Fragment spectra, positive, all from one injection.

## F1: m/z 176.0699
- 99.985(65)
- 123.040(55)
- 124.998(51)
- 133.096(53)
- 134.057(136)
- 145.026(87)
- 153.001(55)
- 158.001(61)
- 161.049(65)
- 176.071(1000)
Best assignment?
Ion formula C10H10NO2+; adduct and structure open. A better scan would help confirm this. Eluted at 1.7 min.

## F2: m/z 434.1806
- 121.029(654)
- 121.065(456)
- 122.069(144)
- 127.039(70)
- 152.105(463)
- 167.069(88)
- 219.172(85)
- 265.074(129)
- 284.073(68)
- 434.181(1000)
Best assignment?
Low-mass fragments fit 121.065 C8H9O+. Eluted at 1.7 min.

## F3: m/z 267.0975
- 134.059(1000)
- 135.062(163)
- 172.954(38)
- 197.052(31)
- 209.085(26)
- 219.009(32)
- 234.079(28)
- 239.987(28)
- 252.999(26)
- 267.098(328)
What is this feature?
Tentative composition C12H15N2O5+. Eluted at 1.8 min.
Peaks: 267.098 C12H15N2O5+ (precursor) | 134.059 C8H8NO+

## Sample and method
Species: Citrus sinensis
Instrument: maXis 4G
Study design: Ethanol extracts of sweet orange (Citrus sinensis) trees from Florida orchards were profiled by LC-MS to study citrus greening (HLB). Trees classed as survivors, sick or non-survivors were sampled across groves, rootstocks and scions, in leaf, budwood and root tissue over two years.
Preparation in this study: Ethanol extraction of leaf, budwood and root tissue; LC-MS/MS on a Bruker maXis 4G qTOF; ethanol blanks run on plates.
Setting: orchard grove
Health: Sick
Strain: Ruby Red scion
Material: Roots
Extract: ethanol
Disease rating: 4.5
Genotype: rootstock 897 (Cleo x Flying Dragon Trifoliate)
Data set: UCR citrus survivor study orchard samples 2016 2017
